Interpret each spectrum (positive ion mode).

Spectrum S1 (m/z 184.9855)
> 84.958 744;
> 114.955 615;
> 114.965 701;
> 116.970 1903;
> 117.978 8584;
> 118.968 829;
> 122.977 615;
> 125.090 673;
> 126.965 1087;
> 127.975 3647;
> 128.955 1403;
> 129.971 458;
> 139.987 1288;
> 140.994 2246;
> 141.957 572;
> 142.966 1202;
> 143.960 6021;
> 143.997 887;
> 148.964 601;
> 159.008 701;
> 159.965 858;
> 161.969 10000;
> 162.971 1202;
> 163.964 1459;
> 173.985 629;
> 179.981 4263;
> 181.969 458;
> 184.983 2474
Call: Reads as inorganic or metal-containing ion. Confidence 0.80. RT 14.7 min.

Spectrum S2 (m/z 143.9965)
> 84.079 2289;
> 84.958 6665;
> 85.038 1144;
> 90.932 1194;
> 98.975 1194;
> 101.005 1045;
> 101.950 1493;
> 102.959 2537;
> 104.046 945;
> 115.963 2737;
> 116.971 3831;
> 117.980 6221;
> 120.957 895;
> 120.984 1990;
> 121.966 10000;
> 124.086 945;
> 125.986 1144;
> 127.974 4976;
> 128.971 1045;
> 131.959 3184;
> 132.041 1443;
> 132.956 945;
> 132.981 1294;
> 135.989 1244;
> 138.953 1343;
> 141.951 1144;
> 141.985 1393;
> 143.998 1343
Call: Reads as inorganic or metal-containing ion. Confidence 0.65. RT 14.8 min.

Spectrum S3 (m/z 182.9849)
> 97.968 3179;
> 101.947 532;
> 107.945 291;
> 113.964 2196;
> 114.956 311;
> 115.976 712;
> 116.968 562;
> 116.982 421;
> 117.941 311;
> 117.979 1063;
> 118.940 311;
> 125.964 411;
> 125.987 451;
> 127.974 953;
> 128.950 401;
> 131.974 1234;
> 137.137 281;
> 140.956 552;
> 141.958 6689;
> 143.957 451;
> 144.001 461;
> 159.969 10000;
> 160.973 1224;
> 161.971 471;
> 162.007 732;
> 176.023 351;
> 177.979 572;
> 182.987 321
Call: Reads as inorganic or metal-containing ion. Confidence 0.80. RT 14.8 min.

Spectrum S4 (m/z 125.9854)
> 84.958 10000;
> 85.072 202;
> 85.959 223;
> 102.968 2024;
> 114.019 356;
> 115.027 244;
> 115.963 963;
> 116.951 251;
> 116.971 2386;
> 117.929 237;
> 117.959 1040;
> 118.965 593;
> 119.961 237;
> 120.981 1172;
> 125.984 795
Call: Reads as inorganic or metal-containing ion. Confidence 0.80. RT 14.8 min.

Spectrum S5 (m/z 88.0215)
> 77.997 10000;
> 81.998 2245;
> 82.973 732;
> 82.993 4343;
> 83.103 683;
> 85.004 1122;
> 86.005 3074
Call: Composition C3H6NS+; not identified further. This scan alone may not settle the call. RT 14.8 min.

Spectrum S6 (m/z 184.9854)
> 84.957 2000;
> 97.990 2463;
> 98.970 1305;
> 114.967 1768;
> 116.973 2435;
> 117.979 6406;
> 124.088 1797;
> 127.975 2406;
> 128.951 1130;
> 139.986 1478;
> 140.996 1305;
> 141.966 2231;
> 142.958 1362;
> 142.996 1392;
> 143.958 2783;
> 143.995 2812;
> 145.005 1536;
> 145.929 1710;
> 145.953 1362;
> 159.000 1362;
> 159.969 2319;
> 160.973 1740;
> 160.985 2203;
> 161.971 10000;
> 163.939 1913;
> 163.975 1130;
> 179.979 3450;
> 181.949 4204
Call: Reads as inorganic or metal-containing ion. Confidence 0.65. RT 14.8 min.

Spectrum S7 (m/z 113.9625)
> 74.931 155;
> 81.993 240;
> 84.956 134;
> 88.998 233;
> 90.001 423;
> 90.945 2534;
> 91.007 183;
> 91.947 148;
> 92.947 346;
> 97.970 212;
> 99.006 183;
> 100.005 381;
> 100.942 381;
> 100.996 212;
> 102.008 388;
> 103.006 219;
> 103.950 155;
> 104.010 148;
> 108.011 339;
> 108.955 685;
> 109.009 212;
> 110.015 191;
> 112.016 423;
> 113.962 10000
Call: Reads as inorganic or metal-containing ion. This scan alone may not settle the call. Confidence 0.63. RT 14.8 min.

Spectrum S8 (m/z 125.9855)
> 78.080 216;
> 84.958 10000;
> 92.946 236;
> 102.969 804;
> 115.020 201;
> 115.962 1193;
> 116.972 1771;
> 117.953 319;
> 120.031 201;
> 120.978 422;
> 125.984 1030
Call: Reads as inorganic or metal-containing ion. Confidence 0.80. RT 14.8 min.

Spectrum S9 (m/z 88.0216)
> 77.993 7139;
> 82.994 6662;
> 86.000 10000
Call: Ion formula probably C3H6NS+. This scan alone may not settle the call. RT 14.7 min.

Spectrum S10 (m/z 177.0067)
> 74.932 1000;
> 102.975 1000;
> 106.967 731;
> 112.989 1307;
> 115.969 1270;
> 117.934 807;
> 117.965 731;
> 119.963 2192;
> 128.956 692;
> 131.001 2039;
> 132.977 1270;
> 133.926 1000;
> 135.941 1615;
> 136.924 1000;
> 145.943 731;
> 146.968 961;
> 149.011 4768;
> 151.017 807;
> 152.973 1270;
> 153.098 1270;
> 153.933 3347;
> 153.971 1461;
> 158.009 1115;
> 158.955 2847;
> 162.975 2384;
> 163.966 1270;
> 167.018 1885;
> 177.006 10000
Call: Reads as inorganic or metal-containing ion. Confidence 0.65. RT 14.8 min.

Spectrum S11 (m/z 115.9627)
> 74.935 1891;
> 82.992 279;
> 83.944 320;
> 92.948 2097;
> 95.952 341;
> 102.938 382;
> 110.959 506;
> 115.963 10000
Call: Reads as inorganic or metal-containing ion. This scan alone may not settle the call. Confidence 0.78. RT 14.7 min.

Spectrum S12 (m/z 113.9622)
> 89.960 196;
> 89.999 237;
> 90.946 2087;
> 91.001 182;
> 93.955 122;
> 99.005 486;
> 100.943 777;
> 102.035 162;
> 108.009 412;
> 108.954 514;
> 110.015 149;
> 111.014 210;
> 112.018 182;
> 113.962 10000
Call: Reads as inorganic or metal-containing ion. This scan alone may not settle the call. Confidence 0.68. RT 14.8 min.

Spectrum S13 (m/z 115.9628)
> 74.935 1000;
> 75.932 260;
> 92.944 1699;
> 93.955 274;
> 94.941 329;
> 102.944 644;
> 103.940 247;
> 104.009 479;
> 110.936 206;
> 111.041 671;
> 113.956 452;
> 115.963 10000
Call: Reads as inorganic or metal-containing ion. Confidence 0.80. RT 14.7 min.

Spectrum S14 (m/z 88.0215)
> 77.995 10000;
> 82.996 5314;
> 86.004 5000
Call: Composition C3H6NS+; not identified further. This scan alone may not settle the call. RT 14.8 min.

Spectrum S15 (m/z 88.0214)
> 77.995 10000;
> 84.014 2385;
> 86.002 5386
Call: Composition C3H6NS+; not identified further. This scan alone may not settle the call. RT 14.8 min.

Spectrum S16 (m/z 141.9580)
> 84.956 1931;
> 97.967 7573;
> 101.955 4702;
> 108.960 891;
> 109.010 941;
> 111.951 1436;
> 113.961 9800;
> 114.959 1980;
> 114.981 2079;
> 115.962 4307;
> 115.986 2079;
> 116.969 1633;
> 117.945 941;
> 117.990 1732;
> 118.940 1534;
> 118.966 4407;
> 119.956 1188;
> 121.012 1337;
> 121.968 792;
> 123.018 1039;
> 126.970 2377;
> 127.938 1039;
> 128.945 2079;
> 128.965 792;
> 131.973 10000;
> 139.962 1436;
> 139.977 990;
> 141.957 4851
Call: Reads as inorganic or metal-containing ion. Confidence 0.65. RT 14.7 min.

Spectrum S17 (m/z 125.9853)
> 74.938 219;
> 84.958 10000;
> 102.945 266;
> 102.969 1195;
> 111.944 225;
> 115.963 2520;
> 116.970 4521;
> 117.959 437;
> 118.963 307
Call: Reads as inorganic or metal-containing ion. Confidence 0.80. RT 14.7 min.

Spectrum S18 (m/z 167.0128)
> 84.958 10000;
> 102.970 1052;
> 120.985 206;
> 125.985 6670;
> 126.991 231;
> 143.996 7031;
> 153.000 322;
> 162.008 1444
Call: Reads as inorganic or metal-containing ion. Confidence 0.80. RT 14.8 min.

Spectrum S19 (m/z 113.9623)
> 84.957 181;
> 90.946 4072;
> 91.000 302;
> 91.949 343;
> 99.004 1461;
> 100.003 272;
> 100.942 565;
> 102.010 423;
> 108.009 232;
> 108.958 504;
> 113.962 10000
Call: Reads as inorganic or metal-containing ion. This scan alone may not settle the call. Confidence 0.73. RT 14.8 min.

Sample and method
Organism or sample type: Mus musculus
MS platform: maXis
Preparation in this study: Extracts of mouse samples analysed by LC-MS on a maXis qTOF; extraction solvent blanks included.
Genotype: Iga knockout
Model: MUP-uPA
Data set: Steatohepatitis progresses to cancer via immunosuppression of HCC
Keywords: HCC, NAFLD, NASH
Accession: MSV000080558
